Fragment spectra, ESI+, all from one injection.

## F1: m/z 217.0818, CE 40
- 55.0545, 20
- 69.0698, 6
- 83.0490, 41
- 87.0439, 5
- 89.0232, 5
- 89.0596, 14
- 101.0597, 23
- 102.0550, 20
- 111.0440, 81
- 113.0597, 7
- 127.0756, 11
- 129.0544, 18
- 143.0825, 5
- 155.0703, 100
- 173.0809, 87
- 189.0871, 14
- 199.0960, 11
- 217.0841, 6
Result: Likely formula C8H12N2O5 ([M+H]+, ion C8H13N2O5+). Class: Carboxylic acids and derivatives. The spectrum may be mixed. RT = 1412 s.
Annotated peaks: 55.0545 C4H7+; 69.0698 C5H9+; 83.0490 C5H7O+; 87.0439 C4H7O2+; 89.0232 C3H5O3+; 89.0596 C4H9O2+; 101.0597 C5H9O2+; 102.0550 C4H8NO2+; 111.0440 C6H7O2+; 113.0597 C6H9O2+; 127.0756 C7H11O2+; 129.0544 C6H9O3+; 189.0871 C7H13N2O4+; 217.0841 C8H13N2O5+ (precursor)

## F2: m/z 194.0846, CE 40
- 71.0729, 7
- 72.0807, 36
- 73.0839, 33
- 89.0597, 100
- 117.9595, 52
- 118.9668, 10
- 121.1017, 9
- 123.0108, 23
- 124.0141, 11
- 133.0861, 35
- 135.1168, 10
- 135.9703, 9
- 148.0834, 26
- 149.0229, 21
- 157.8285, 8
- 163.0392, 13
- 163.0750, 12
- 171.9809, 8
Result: Ion formula probably C7H16NO3S+. RT = 1412 s.
Annotated peaks: 72.0807 C4H10N+; 89.0597 C4H9O2+; 123.0108 C3H7O3S+; 133.0861 C6H13O3+

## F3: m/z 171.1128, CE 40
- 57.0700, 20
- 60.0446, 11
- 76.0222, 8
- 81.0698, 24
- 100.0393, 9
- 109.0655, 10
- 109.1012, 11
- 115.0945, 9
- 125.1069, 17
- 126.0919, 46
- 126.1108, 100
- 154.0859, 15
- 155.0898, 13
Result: Likely formula C8H14N2O2 ([M+H]+, ion C8H15N2O2+). RT = 1412 s.
Candidates for C8H14N2O2 [M+H]+, with the chance of each: Levetiracetam, CCC(C(N)=O)N1CCCC1=O: 0.24; other: 0.76
Annotated peaks: 57.0700 C4H9+; 60.0446 C2H6NO+; 81.0698 C6H9+; 100.0393 C4H6NO2+; 109.0655 C7H9O+; 125.1069 C7H13N2+; 126.0919 C7H12NO+; 154.0859 C8H12NO2+

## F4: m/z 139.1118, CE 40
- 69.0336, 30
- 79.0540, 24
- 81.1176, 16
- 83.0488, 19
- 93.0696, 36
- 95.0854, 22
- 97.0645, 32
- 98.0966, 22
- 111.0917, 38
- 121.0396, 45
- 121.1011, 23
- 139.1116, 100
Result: The ion is C9H15O+. Class: Organooxygen compounds. The spectrum may be mixed. RT = 1413 s.
Candidates for C9H14O [M+H]+, with the chance of each: Isophorone, CC1=CC(=O)CC(C)(C)C1: 0.38; 3,4,5-trimethylcyclohex-2-en-1-one, CC1=CC(=O)CC(C)C1C: 0.08; 3,6-dimethylcyclohept-2-en-1-one, CC1=CC(=O)CC(C)CC1: 0.04; 5-ethyl-3-methylcyclohex-2-en-1-one, CCC1CC(=O)C=C(C)C1: 0.04; other: 0.46
Annotated peaks: 69.0336 C4H5O+; 79.0540 C6H7+; 83.0488 C5H7O+; 93.0696 C7H9+; 95.0854 C7H11+; 97.0645 C6H9O+; 121.1011 C9H13+; 139.1116 C9H15O+ (precursor)

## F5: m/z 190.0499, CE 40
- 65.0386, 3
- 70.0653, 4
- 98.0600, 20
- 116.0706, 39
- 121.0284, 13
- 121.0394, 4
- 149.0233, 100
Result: Ion formula probably C10H8NO3+. The spectrum may be mixed. RT = 1413 s.
Annotated peaks: 121.0284 C7H5O2+; 149.0233 C8H5O3+

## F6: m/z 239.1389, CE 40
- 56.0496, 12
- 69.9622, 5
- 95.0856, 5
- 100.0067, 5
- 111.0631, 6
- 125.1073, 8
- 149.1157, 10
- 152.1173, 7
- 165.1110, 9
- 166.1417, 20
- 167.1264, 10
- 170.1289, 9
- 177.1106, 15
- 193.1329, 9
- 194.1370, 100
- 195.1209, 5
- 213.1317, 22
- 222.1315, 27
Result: Ion formula probably C12H19N2O3+. This ion alone may not settle the call. Much of the strong signal is not assigned to this ion. RT = 1413 s

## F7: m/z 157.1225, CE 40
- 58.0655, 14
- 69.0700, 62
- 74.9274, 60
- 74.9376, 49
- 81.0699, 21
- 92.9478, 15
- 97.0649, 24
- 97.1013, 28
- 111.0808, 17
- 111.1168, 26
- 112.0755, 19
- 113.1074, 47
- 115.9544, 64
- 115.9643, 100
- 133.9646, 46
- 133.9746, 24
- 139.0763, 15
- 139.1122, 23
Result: Likely formula C9H16O2 ([M+H]+, ion C9H17O2+). Much of the strong signal is not assigned to this ion. The spectrum may be mixed. RT = 1413 s

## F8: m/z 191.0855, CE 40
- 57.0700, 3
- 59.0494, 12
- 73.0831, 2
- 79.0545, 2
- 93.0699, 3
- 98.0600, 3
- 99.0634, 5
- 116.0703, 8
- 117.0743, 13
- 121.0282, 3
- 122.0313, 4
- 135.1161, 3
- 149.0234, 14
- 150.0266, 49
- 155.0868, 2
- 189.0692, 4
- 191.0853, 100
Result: By mass alone: 116.0703 C5H10NO2+, 98.0600 C5H8NO+, 59.0494 C3H7O+, 57.0700 C4H9+. No confident formula. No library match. The spectrum may be mixed. RT = 1413 s

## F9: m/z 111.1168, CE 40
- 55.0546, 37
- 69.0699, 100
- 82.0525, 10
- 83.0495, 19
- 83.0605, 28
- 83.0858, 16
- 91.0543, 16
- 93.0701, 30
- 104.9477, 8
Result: Likely formula C8H16O ([M+H-H2O]+, ion C8H15+). A better scan would help confirm this. The spectrum may be mixed. RT = 1414 s.
Candidates for C8H16O [M+H-H2O]+, with the chance of each: Octanal, CCCCCCCC=O: 0.32; 2-Octanone, CCCCCCC(C)=O: 0.07; 1-Octen-3-ol, C=CC(O)CCCCC: 0.06; other: 0.55
Annotated peaks: 55.0546 C4H7+; 69.0699 C5H9+; 83.0858 C6H11+

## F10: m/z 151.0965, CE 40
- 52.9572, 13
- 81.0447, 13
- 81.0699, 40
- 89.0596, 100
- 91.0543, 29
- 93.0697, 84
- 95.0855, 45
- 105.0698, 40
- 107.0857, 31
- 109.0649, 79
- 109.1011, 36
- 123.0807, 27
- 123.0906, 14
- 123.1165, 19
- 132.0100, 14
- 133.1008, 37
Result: Ion formula probably C6H15O4+. A better scan would help confirm this. Much of the strong signal is not assigned to this ion. The spectrum may be mixed. RT = 1414 s

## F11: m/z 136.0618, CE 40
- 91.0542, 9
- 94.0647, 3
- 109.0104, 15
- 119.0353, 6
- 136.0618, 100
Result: The ion is C5H6N5+. The spectrum may be mixed. RT = 1415 s

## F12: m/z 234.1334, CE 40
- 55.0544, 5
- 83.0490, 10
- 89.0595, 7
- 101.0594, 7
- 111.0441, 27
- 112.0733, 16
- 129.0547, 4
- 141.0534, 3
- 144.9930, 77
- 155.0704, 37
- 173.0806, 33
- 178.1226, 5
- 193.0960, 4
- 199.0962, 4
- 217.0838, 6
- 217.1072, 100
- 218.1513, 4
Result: [M+NH4]+ of C10H16O5; probably Lactone G (AA-DEG), O=C1CCCCC(=O)OCCOCCO1 or a near isomer. RT = 1416 s.
Candidates for C10H16O5 [M+NH4]+, with the chance of each: Lactone G (AA-DEG), O=C1CCCCC(=O)OCCOCCO1: 0.39; 9,10-dimethyl-1,4,7-trioxacycloundecane-8,11-dione, CC1C(=O)OCCOCCOC(=O)C1C: 0.03; other: 0.58
Annotated peaks: 55.0544 C4H7+; 83.0490 C5H7O+; 89.0595 C4H9O2+; 101.0594 C5H9O2+; 111.0441 C6H7O2+; 155.0704 C8H11O3+; 173.0806 C8H13O4+; 199.0962 C10H15O4+; 217.1072 C10H17O5+

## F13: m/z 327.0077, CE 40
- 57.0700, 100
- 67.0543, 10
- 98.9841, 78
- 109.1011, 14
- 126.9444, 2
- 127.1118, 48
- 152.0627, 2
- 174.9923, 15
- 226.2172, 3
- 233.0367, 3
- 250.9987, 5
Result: Ion formula probably C9H19Cl3O4P+. The spectrum may be mixed. RT = 1416 s.
Annotated peaks: 57.0700 C4H9+; 67.0543 C5H7+; 109.1011 C8H13+; 127.1118 C8H15O+

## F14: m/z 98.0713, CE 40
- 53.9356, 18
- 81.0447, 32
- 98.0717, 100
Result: Likely formula C4H7N3 ([M+H]+, ion C4H8N3+). RT = 1416 s.
Annotated peaks: 81.0447 C4H5N2+; 98.0717 C4H8N3+ (precursor)

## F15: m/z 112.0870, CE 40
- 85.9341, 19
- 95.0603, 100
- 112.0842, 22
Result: Likely formula C5H9N3 ([M+H]+, ion C5H10N3+). A better scan would help confirm this. RT = 1416 s.
Candidates for C5H9N3 [M+H]+, with the chance of each: Histamine, NCCc1c[nH]cn1: 0.09; 6-methyl-4,5-dihydropyrimidin-2-amine, CC1=NC(N)=NCC1: 0.03; CN1C(=N)CCC1=N (in silico): 0.03; other: 0.85
Annotated peaks: 95.0603 C5H7N2+

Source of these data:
Acquired on: Thermo Q Exactive HF-X Orbitrap
Study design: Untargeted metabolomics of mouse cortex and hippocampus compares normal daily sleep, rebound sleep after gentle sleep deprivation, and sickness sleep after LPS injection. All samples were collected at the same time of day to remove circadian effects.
Run type: pooled QC
Method: data-dependent MS/MS, positive mode
Sample: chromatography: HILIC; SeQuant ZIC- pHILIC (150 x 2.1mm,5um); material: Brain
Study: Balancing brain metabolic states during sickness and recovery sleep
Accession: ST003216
